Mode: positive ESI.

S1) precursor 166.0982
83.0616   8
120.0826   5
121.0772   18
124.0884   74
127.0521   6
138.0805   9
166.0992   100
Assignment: Best ion formula, uncertain: C8H12N3O+. Retention 434 s.

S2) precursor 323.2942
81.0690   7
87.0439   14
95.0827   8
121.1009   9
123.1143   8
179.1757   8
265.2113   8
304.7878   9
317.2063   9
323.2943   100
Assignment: The ion is C21H39O2+. A better scan would help confirm this. Retention 435 s.

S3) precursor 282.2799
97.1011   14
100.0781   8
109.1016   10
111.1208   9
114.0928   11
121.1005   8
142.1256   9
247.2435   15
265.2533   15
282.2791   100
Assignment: C18H36NO+; most likely C18H35NO as [M+H]+. No structure assigned. Retention 436 s.

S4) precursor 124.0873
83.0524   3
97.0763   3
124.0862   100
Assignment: C6H10N3+; most likely C6H9N3 as [M+H]+. No structure assigned. A better scan would help confirm this. Estimated probability 0.89. Retention 436 s.
Ranked candidates for C6H9N3 [M+H]+: 3,3'-Iminobispropanenitrile, N#CCCNCCC#N 0.33 | N'-[(E)-2-cyanoprop-1-enyl]ethanimidamide, CC(C#N)=CN=C(C)N 0.05 | 2,5-dimethylpyrimidin-4-amine, Cc1ncc(C)c(N)n1 0.04 | other 0.58
Fragment ions: 97.0763 C5H9N2+ loss of HCN | 124.0862 precursor

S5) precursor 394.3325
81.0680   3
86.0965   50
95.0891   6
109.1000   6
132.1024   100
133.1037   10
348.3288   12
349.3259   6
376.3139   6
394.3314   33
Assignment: Tentatively the lipid FA 18:2 amide of leucine (C24H43NO3, [M+H]+). Estimated probability 0.63. Retention 439 s.
Fragment ions: 86.0965 C5H12N+ | 132.1024 C6H14NO2+ | 348.3288 C23H42NO+ loss of CH2O2 | 394.3314 precursor

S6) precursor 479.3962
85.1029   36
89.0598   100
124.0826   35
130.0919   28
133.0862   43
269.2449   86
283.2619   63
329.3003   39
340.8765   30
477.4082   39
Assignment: Best ion formula, uncertain: C26H55O7+. A better scan would help confirm this. Retention 439 s.

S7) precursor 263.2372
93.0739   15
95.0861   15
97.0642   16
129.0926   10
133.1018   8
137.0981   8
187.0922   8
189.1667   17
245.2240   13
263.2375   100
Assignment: The ion is C18H31O+. May be an in-source fragment. Retention 440 s.

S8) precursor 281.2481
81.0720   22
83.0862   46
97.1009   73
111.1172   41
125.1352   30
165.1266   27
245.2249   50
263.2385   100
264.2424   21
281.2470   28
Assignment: C18H33O2+; most likely C18H32O2 as [M+H]+. No structure assigned. Estimated probability 0.83. Retention 440 s.
Fragment ions: 83.0862 C6H11+ | 97.1009 C7H13+ | 111.1172 C8H15+ | 165.1266 C11H17O+ | 263.2385 C18H31O+ loss of H2O | 281.2470 precursor

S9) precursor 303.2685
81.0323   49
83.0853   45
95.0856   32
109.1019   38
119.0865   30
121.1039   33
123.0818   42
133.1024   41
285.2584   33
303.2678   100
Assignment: The ion is C21H35O+. A better scan would help confirm this. Estimated probability 0.97. Retention 440 s.
Ranked candidates for C21H34O [M+H]+: CCC1CCC2C3CCC4CC(=O)CCC4(C)C3CCC12C 0.12 | CCC1CCC2C3CCC4CCCC(=O)C4(C)C3CCC12C 0.11 | CCC1C(=O)CC2C3CCC4CCCCC4(C)C3CCC12C 0.09 | other 0.68
Fragment ions: 83.0853 C6H11+ | 95.0856 C7H11+ | 109.1019 C8H13+ | 119.0865 C9H11+ | 123.0818 C8H11O+ | 285.2584 C21H33+ loss of H2O | 303.2678 precursor

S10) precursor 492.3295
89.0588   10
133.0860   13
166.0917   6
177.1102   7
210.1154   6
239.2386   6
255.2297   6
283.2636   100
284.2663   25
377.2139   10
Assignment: Best ion formula, uncertain: C28H46NO6+. A better scan would help confirm this. Estimated probability 0.72. Retention 441 s.
Fragment ions: 239.2386 C16H31O+ | 283.2636 C18H35O2+

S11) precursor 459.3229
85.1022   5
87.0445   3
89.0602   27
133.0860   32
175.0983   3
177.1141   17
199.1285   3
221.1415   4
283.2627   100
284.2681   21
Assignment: Best ion formula, uncertain: C27H43N2O4+. A better scan would help confirm this. Estimated probability 0.71. Retention 444 s.
Fragment ions: 85.1022 C6H13+ | 283.2627 C18H35O2+

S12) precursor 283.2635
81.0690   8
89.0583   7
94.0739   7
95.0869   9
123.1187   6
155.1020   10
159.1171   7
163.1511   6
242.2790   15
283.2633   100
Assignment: Best ion formula, uncertain: C18H35O2+. Retention 444 s.

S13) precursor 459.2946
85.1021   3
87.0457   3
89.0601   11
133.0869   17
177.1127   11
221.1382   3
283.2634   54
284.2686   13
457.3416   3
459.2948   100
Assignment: Best ion formula, uncertain: C24H43O8+. A better scan would help confirm this. Estimated probability 0.77. Retention 445 s.
Fragment ions: 85.1021 C6H13+ | 89.0601 C4H9O2+ | 177.1127 C8H17O4+ | 221.1382 C10H21O5+ | 283.2634 C18H35O2+ | 459.2948 precursor

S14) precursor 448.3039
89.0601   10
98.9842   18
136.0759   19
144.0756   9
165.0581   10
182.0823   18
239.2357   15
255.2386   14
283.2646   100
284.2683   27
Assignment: Best ion formula, uncertain: C26H42NO5+. A better scan would help confirm this. Estimated probability 0.77. Retention 445 s.
Fragment ions: 136.0759 C8H10NO+ | 182.0823 C9H12NO3+ | 283.2646 C18H35O2+

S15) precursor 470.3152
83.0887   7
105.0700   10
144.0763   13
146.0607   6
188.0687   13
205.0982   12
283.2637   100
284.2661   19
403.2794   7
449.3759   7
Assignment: Small ions: 144.0763 C5H10N3O2+, 105.0700 C8H9+. Retention 445 s.

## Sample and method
Species: Homo sapiens
Mass spectrometer: maXis
Study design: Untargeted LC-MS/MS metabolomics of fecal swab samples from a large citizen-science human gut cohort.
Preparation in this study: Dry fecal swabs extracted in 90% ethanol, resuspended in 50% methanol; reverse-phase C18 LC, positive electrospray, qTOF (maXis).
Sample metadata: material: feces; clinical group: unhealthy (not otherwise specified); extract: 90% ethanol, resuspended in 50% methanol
Study: AmericanGut3K dataset
MassIVE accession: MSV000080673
